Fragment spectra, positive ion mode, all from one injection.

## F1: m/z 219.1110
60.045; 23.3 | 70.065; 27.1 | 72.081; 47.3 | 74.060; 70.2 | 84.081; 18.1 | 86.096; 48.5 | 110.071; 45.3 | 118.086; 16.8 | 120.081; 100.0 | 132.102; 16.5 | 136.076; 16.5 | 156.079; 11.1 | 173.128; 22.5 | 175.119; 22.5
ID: Fragments with one fitting formula: 120.081 C8H10N+, 118.086 C5H12NO2+, 86.096 C5H12N+, 84.081 C5H10N+, 74.060 C3H8NO+, 72.081 C4H10N+, 70.065 C4H8N+, 60.045 C2H6NO+. Observed at 81 s.

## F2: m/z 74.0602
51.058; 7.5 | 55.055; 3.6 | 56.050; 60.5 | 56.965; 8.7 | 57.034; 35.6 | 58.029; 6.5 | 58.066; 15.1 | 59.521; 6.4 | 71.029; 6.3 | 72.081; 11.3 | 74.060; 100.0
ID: Composition C3H8NO+; not identified further. Possibly formed in the source. Observed at 82 s.
Fragment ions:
56.050 = C3H6N+ (H2O lost)
57.034 = C3H5O+ (NH3 lost)
58.029 = C2H4NO+ (CH4 lost)
74.060 = C3H8NO+ precursor

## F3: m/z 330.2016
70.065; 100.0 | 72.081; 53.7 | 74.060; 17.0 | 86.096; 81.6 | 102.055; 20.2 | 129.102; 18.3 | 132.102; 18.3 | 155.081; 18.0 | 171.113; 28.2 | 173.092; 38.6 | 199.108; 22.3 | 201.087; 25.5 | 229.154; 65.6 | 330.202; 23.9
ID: Likely formula C15H27N3O5 ([M+H]+, ion C15H28N3O5+). Observed at 79 s.
Fragment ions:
70.065 = C4H8N+
72.081 = C4H10N+
74.060 = C3H8NO+
86.096 = C5H12N+
102.055 = C4H8NO2+
129.102 = C6H13N2O+
132.102 = C6H14NO2+
155.081 = C7H11N2O2+
171.113 = C8H15N2O2+
173.092 = C7H13N2O3+
199.108 = C9H15N2O3+
201.087 = C8H13N2O4+
229.154 = C11H21N2O3+
330.202 = C15H28N3O5+ precursor

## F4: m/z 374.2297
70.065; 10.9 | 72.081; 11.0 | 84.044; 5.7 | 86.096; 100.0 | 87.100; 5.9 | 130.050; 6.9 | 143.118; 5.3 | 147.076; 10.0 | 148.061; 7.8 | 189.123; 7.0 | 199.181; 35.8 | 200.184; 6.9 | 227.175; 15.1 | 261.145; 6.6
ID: Tentatively Ile-Ile-Glu, CCC(C)C(N)C(=O)NC(C(=O)NC(CCC(=O)O)C(=O)O)C(C)CC or a related isomer (C17H31N3O6, [M+H]+). Observed at 81 s.
Fragment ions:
70.065 = C4H8N+
72.081 = C4H10N+
84.044 = C4H6NO+
86.096 = C5H12N+
130.050 = C5H8NO3+
143.118 = C7H15N2O+
147.076 = C5H11N2O3+
148.061 = C5H10NO4+
189.123 = C8H17N2O3+
199.181 = C11H23N2O+
227.175 = C12H23N2O2+
261.145 = C11H21N2O5+
Candidates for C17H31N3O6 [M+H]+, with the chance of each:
16% Ile-Ile-Glu, CCC(C)C(N)C(=O)NC(C(=O)NC(CCC(=O)O)C(=O)O)C(C)CC
10% Leu-Leu-Glu, CC(C)CC(N)C(=O)NC(CC(C)C)C(=O)NC(CCC(=O)O)C(=O)O
7% Ile-Leu-Glu, CCC(C)C(N)C(=O)NC(CC(C)C)C(=O)NC(CCC(=O)O)C(=O)O
5% Leu-Ile-Glu, CCC(C)C(NC(=O)C(N)CC(C)C)C(=O)NC(CCC(=O)O)C(=O)O
62% none of these

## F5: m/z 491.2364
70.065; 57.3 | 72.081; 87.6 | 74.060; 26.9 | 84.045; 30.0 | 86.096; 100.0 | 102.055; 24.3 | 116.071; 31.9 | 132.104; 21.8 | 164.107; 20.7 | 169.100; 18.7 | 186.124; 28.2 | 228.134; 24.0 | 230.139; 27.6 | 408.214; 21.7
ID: Fragments with one fitting formula: 116.071 C5H10NO2+, 102.055 C4H8NO2+, 86.096 C5H12N+, 84.045 C4H6NO+, 74.060 C3H8NO+, 72.081 C4H10N+, 70.065 C4H8N+. Observed at 83 s.

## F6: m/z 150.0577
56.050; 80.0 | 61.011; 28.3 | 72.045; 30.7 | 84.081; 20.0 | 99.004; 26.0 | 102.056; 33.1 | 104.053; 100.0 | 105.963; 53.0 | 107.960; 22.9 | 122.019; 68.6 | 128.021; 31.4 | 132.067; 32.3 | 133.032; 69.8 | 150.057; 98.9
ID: [M+H]+ of C5H11NO2S, probably Methionine, CSCCC(N)C(=O)O. Observed at 79 s.

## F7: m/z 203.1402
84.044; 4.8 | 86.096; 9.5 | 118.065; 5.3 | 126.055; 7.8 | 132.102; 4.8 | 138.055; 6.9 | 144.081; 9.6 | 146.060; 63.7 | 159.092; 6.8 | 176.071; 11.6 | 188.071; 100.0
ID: Likely formula C9H18N2O3 ([M+H]+, ion C9H19N2O3+). Some main peaks are unassigned, so the spectrum may be mixed. Observed at 80 s.

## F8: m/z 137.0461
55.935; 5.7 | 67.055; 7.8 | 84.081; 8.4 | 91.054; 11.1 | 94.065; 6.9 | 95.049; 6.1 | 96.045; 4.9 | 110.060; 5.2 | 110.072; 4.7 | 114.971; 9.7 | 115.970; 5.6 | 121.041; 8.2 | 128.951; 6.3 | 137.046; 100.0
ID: Likely formula C5H4N4O ([M+H]+, ion C5H5N4O+). Observed at 80 s.

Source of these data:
Organism or sample type: Mus musculus
Instrument: Q-Exactive
Preparation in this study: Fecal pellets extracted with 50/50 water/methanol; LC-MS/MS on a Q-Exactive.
This injection: cage: 3; dose: 8 weeks; medium: high-fat diet; time: collection 9; genotype: LDLR knockout; treatment: room air control; extract: 50/50 water/methanol; setting: On counter; latitude and longitude as deposited: 32.84 N, 117.26 W; material: feces
Title: Mouse Fecal Metabolites
